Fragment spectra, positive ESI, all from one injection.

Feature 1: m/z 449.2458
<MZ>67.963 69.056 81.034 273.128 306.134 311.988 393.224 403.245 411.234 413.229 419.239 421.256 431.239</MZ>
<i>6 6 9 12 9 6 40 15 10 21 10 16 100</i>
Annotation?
Small ions: 81.034 C5H5O+. Candidate ion formulas, none certain: C32H33O2+ (72% of fragment height). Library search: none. Retention time: 11.5 min.

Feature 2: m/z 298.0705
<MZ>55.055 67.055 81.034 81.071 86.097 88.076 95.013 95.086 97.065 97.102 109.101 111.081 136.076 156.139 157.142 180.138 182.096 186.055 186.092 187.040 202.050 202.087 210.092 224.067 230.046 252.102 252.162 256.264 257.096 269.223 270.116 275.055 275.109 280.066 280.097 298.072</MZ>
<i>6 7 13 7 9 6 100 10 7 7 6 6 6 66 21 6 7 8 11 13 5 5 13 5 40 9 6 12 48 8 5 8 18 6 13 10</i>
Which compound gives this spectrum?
C16H12NO5+; most likely C16H11NO5 as [M+H]+. No structure assigned. Retention time: 11.5 min.

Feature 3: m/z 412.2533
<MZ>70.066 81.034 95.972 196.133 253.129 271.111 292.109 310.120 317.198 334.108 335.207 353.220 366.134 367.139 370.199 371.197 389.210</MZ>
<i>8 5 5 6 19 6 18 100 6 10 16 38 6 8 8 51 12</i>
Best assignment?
Small ions: 81.034 C5H5O+, 70.066 C4H8N+. No formula scored well. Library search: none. Retention time: 11.5 min.

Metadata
Source given for the study: cereal vinegar sediment (food)
MS platform: Q Exactive HF-X
Study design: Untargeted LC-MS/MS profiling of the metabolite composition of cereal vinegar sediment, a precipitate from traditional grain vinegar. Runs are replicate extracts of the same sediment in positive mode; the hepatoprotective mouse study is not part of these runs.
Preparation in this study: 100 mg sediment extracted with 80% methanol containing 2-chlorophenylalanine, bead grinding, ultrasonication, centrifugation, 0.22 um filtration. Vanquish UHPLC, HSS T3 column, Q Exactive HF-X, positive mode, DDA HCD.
Material: cereal vinegar sediment
Extract: 80% methanol
Method: positive mode, HSS T3, Q Exactive HF-X
Study: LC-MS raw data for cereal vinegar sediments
